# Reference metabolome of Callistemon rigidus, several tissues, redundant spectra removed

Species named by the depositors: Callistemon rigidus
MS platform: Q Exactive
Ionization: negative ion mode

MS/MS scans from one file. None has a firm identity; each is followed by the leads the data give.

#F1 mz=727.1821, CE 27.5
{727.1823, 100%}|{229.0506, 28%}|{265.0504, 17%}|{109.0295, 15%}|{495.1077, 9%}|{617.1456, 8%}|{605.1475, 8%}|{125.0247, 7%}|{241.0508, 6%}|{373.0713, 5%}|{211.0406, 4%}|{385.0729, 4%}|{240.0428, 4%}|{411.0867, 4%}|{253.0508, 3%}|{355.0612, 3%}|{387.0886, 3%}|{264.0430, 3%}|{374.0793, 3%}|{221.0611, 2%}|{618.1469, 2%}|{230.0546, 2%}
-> Ion C42H31O12-, likely [M-H]- of C42H32O12; structure open. Confidence 0.77.
Assigned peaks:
109.0295 C6H5O2-
125.0247 C6H5O3-
211.0406 C13H7O3-
221.0611 C15H9O2-
229.0506 C13H9O4-
240.0428 C14H8O4-•
241.0508 C14H9O4-
253.0508 C15H9O4-
265.0504 C16H9O4-
373.0713 C22H13O6-
385.0729 C23H13O6-
387.0886 C23H15O6-
411.0867 C25H15O6-
495.1077 C29H19O8-
605.1475 C35H25O10- loss of C7H6O2
617.1456 C36H25O10- loss of C6H6O2
727.1823 C42H31O12- precursor
Candidates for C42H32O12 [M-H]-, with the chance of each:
0.19 Oc1cc(O)cc(C2C(c3ccc(O)c(O)c3)c3cc(O)c(O)cc3C3c4c(O)cc(O)cc4C4c5c(cc(O)cc5C32)OC4c2ccc(O)c(O)c2)c1
0.81 other

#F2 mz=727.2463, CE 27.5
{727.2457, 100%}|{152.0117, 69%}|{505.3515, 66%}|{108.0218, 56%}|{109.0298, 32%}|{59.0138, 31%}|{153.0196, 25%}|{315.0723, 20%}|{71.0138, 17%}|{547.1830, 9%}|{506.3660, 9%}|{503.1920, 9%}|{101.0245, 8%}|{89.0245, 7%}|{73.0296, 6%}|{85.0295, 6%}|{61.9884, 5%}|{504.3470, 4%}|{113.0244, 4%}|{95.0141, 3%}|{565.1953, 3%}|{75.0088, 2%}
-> Ion C33H43O18-, likely [M-H]- of C33H44O18; structure open. Confidence 0.78.
Assigned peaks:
59.0138 C2H3O2-
71.0138 C3H3O2-
73.0296 C3H5O2-
85.0295 C4H5O2-
89.0245 C3H5O3-
95.0141 C5H3O2-
101.0245 C4H5O3-
108.0218 C6H4O2-•
109.0298 C6H5O2-
113.0244 C5H5O3-
152.0117 C7H4O4-•
153.0196 C7H5O4-
315.0723 C13H15O9-
503.1920 C26H31O10-
547.1830 C27H31O12- loss of C6H12O6
727.2457 C33H43O18- precursor

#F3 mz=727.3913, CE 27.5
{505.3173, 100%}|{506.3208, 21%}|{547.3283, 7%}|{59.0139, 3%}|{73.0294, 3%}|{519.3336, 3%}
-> Ion formula probably C37H59O14-. Confidence 0.83.
Assigned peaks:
505.3173 C29H45O7-
547.3283 C31H47O8- loss of C6H12O6
